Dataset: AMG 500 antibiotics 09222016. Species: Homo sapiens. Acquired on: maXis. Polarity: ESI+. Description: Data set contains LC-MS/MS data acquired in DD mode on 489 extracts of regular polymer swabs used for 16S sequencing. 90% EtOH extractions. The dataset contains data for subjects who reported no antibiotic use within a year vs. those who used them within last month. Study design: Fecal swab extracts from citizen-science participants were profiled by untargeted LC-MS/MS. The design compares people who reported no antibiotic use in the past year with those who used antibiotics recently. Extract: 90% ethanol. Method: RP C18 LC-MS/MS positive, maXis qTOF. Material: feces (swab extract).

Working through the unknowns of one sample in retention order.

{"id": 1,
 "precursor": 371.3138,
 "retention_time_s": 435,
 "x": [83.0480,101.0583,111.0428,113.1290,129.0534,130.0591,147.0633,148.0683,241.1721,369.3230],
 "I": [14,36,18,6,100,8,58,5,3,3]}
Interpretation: [M+H]+ of C22H42O4, probably Di(2-ethylhexyl) adipate, CCCCC(CC)COC(=O)CCCCC(=O)OCC(CC)CCCC. Class: Fatty Acyls. Estimated probability 0.71.
Peak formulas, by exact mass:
m/z 147.0633 C6H11O4+
m/z 129.0534 C6H9O3+
m/z 111.0428 C6H7O2+
m/z 101.0583 C5H9O2+
m/z 83.0480 C5H7O+
Candidates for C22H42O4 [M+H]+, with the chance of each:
Di(2-ethylhexyl) adipate, CCCCC(CC)COC(=O)CCCCC(=O)OCC(CC)CCCC (0.71)
bis(2,2,4-trimethylpentyl) hexanedioate, CC(C)CC(C)(C)COC(=O)CCCCC(=O)OCC(C)(C)CC(C)C (0.05)
Dioctyl adipate, CCCCCCCCOC(=O)CCCCC(=O)OCCCCCCCC (0.04)
other (0.20)

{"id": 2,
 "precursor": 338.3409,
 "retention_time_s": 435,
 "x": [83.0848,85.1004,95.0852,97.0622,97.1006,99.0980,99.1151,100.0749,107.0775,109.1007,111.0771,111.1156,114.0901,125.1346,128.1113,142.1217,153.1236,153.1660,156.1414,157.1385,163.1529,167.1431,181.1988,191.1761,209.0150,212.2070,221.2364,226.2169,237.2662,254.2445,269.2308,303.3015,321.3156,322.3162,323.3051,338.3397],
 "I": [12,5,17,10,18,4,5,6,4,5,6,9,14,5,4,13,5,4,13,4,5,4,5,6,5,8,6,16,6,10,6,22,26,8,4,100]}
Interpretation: The ion is C22H44NO+.

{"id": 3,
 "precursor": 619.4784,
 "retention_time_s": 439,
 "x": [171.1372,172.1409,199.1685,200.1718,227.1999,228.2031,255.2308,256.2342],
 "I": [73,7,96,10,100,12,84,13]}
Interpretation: Tentative composition C34H67O9+. This ion alone may not settle the call. Estimated probability 0.66.
Peak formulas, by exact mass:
m/z 255.2308 C16H31O2+
m/z 227.1999 C14H27O2+
m/z 199.1685 C12H23O2+
m/z 171.1372 C10H19O2+

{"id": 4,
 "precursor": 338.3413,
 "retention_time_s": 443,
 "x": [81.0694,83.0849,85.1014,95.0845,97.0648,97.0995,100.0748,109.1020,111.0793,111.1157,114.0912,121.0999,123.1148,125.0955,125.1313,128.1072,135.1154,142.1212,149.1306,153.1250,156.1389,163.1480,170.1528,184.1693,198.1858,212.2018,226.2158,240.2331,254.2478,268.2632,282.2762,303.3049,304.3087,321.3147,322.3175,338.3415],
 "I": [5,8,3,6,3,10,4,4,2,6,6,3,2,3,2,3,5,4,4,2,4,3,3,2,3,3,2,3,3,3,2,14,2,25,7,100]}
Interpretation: The ion is C22H44NO+.

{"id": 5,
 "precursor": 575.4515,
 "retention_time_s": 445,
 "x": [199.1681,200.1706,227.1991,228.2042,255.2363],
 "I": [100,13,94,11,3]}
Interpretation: Likely CCCCCCCCCCCC(=O)OCCOCCOCCOCCOCCOC(=O)CCCCCCCCC or a close isomer (C32H62O8, [M+H]+). Class: Glycerolipids. Estimated probability 0.71.
Peak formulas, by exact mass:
m/z 227.1991 C14H27O2+
m/z 199.1681 C12H23O2+
Candidates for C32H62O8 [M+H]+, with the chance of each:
CCCCCCCCCCCC(=O)OCCOCCOCCOCCOCCOC(=O)CCCCCCCCC (0.71)
other (0.29)

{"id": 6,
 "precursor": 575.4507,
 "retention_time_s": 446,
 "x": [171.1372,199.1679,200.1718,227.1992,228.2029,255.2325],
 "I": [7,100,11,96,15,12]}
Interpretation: Likely CCCCCCCCCCCC(=O)OCCOCCOCCOCCOCCOC(=O)CCCCCCCCC or a close isomer (C32H62O8, [M+H]+). Class: Glycerolipids. Estimated probability 0.71.
Peak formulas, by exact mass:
m/z 227.1992 C14H27O2+
m/z 199.1679 C12H23O2+
m/z 171.1372 C10H19O2+
Candidates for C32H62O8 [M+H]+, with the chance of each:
CCCCCCCCCCCC(=O)OCCOCCOCCOCCOCCOC(=O)CCCCCCCCC (0.71)
other (0.29)

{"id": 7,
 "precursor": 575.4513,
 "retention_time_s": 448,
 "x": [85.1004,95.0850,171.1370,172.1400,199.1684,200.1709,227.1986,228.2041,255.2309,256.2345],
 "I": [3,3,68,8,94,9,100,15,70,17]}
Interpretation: Tentative composition C32H63O8+. Estimated probability 0.64.
Peak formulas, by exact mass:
m/z 255.2309 C16H31O2+
m/z 227.1986 C14H27O2+
m/z 199.1684 C12H23O2+
m/z 171.1370 C10H19O2+
Candidates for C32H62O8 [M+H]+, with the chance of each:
CCCCCCCCCCCCCC(=O)OCCOCCOCCOCCOCCOC(=O)CCCCCCC (in silico) (0.16)
other (0.84)

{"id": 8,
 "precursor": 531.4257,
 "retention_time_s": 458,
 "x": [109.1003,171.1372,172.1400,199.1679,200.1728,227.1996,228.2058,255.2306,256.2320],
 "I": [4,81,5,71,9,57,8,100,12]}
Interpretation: Tentative composition C30H59O7+. Estimated probability 0.59.
Peak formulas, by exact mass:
m/z 255.2306 C16H31O2+
m/z 227.1996 C14H27O2+
m/z 199.1679 C12H23O2+
m/z 171.1372 C10H19O2+
m/z 109.1003 C8H13+
Candidates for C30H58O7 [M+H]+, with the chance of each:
CCCCCCCCCCCC(=O)OCCOCCOCCOCCOC(=O)CCCCCCCCC (0.48)
other (0.52)

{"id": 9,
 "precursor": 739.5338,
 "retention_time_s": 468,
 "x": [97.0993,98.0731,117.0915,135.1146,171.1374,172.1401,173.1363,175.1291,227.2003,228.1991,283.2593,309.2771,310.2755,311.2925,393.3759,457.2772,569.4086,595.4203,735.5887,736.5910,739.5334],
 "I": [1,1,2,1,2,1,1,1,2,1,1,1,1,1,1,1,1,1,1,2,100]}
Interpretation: By mass alone: 171.1374 C10H19O2+, 97.0993 C7H13+.

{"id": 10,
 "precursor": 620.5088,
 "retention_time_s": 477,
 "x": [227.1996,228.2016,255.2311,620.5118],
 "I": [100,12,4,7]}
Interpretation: Tentatively CCCCCCCCCCCC(=O)OCCOCCOCCOCCOCCOC(=O)CCCCCCCCCCC or a related isomer (C34H66O8, [M+NH4]+). Class: Fatty Acyls. Estimated probability 0.57.
Peak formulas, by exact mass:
m/z 620.5118 C34H70NO8+ (precursor)
m/z 255.2311 C16H31O2+
m/z 227.1996 C14H27O2+
Candidates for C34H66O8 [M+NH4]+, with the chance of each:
CCCCCCCCCCCC(=O)OCCOCCOCCOCCOCCOC(=O)CCCCCCCCCCC (0.57)
other (0.43)

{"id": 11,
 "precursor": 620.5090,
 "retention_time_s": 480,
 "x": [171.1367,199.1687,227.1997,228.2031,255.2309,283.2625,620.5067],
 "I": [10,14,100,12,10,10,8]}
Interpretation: Tentatively CCCCCCCCCCCCCCCC(=O)OCCOCCOCCOCCOCCOC(=O)CCCCCCC or a related isomer (C34H66O8, [M+NH4]+). Class: Fatty Acyls. Estimated probability 0.52.
Peak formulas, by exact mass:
m/z 620.5067 C34H70NO8+ (precursor)
m/z 283.2625 C18H35O2+
m/z 255.2309 C16H31O2+
m/z 227.1997 C14H27O2+
m/z 199.1687 C12H23O2+
m/z 171.1367 C10H19O2+
Candidates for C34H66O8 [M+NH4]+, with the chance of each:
CCCCCCCCCCCC(=O)OCCOCCOCCOCCOCCOC(=O)CCCCCCCCCCC (0.30)
CCCCCCCCCCCCCCCC(=O)OCCOCCOCCOCCOCCOC(=O)CCCCCCC (0.30)
CCCCCCCCCCCCCCCC(=O)OCCOCCOCCOCCOCCOC(=O)C(CC)CCCC (0.04)
other (0.36)

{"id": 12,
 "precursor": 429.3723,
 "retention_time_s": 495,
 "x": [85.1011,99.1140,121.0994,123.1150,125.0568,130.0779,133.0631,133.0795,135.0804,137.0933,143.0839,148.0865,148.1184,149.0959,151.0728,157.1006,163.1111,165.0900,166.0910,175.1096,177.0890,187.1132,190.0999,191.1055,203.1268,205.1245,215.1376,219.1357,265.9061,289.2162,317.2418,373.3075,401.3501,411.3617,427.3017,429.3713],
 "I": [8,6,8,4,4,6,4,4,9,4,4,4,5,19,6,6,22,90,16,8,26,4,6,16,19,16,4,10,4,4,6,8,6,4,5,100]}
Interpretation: Ion C29H49O2+, likely [M+H]+ of C29H48O2; structure open. Class: Prenol lipids. Estimated probability 0.72.
Peak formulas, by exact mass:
m/z 429.3713 C29H49O2+ (precursor)
m/z 373.3075 C25H41O2+ loss of C4H8
m/z 219.1357 C14H19O2+
m/z 191.1055 C12H15O2+
m/z 177.0890 C11H13O2+
m/z 175.1096 C12H15O+
m/z 165.0900 C10H13O2+
m/z 163.1111 C11H15O+
m/z 157.1006 C12H13+
m/z 143.0839 C11H11+
m/z 135.0804 C9H11O+
m/z 133.0631 C9H9O+
m/z 123.1150 C9H15+
m/z 121.0994 C9H13+
m/z 85.1011 C6H13+
Candidates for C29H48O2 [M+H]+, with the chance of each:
Cc1c(C)c2c(c(C)c1O)C=CC(C)(CCCC(C)CCCC(C)CCCC(C)C)O2 (0.30)
other (0.70)

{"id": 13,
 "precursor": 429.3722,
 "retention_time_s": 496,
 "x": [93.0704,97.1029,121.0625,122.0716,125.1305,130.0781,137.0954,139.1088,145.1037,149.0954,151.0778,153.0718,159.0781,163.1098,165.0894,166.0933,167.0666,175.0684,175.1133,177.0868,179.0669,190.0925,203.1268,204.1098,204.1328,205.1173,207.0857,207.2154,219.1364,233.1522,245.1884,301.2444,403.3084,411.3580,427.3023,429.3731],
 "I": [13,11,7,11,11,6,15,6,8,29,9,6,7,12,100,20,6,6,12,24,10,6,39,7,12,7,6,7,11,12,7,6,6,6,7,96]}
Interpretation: By mass alone: 149.0954 C10H13O+, 137.0954 C9H13O+, 125.1305 C9H17+.

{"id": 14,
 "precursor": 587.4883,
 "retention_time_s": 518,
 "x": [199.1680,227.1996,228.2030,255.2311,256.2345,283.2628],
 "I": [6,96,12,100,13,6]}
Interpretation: Tentative composition C34H67O7+. Estimated probability 0.90.
Peak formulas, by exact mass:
m/z 255.2311 C16H31O2+
m/z 227.1996 C14H27O2+
m/z 199.1680 C12H23O2+

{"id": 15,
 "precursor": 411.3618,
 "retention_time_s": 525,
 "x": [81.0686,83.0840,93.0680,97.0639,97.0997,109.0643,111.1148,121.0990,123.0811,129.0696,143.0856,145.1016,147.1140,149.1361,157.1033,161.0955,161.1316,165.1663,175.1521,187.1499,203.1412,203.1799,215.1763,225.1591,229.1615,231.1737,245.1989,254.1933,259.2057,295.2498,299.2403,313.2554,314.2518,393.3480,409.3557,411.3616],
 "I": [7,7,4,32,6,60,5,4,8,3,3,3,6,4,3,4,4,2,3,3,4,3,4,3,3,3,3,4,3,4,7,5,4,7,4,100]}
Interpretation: [M+H]+ of C29H46O; best candidate, uncertain: CC=C(CCC(C)C1CCC2C3CC=C4CC(=O)CCC4(C)C3CCC12C)C(C)C. Class: Steroids and steroid derivatives. Estimated probability 0.50.
Peak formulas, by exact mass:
m/z 393.3480 C29H45+ loss of H2O
m/z 231.1737 C16H23O+
m/z 215.1763 C16H23+
m/z 203.1412 C14H19O+
m/z 161.1316 C12H17+
m/z 161.0955 C11H13O+
m/z 129.0696 C10H9+
m/z 111.1148 C8H15+
m/z 109.0643 C7H9O+
m/z 97.0997 C7H13+
m/z 97.0639 C6H9O+
m/z 83.0840 C6H11+
m/z 81.0686 C6H9+
Candidates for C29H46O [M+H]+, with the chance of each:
CC=C(CCC(C)C1CCC2C3CC=C4CC(=O)CCC4(C)C3CCC12C)C(C)C (0.50)
C=C(C)C(C)(C)CCC(C)C1CCC2C3CCC4=CC(=O)CCC4(C)C3CCC12C (0.05)
C=C(CCC(C)C1CCC2C3CCC4=CC(=O)CCC4(C)C3CCC12C)C(C)CC (0.04)
CC(=CC(C)C1CCC2C3CCC4=CC(=O)CCC4(C)C3CCC12C)C(C)C(C)C (0.04)
C=C(CCC(C)C1CCC2C3CCC4=CC(=O)CCC4(C)C3CCC12C)C(C)(C)C (0.03)
other (0.34)

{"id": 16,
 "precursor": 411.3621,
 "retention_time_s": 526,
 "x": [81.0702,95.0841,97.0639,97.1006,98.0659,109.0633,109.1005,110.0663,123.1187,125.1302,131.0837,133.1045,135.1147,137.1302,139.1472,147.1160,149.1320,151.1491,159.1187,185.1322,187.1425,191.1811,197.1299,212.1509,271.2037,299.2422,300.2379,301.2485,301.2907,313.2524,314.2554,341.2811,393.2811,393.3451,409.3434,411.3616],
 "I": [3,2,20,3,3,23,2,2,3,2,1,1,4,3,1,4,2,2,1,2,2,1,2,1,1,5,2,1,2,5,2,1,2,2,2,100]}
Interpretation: Ion C29H47O+, likely [M+H]+ of C29H46O; structure open. Class: Steroids and steroid derivatives. Estimated probability 0.74.
Peak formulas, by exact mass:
m/z 411.3616 C29H47O+ (precursor)
m/z 341.2811 C24H37O+ loss of C5H10
m/z 271.2037 C19H27O+
m/z 197.1299 C15H17+
m/z 149.1320 C11H17+
m/z 147.1160 C11H15+
m/z 139.1472 C10H19+
m/z 135.1147 C10H15+
m/z 131.0837 C10H11+
m/z 109.1005 C8H13+
m/z 109.0633 C7H9O+
m/z 97.1006 C7H13+
m/z 97.0639 C6H9O+
m/z 95.0841 C7H11+
m/z 81.0702 C6H9+
Candidates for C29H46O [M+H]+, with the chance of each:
Stigmasta-4,22-dien-3-one, CCC(C=CC(C)C1CCC2C3CCC4=CC(=O)CCC4(C)C3CCC12C)C(C)C (0.05)
C=C(C)C(C)(C)CCC(C)C1CCC2C3CCC4=CC(=O)CCC4(C)C3CCC12C (0.04)
C=C(CCC(C)C1CCC2C3CCC4=CC(=O)CCC4(C)C3CCC12C)C(C)(C)C (0.04)
CCC(=CCC(C)C)C(C)C1CCC2C3CCC4=CC(=O)CCC4(C)C3CCC12C (0.03)
other (0.84)
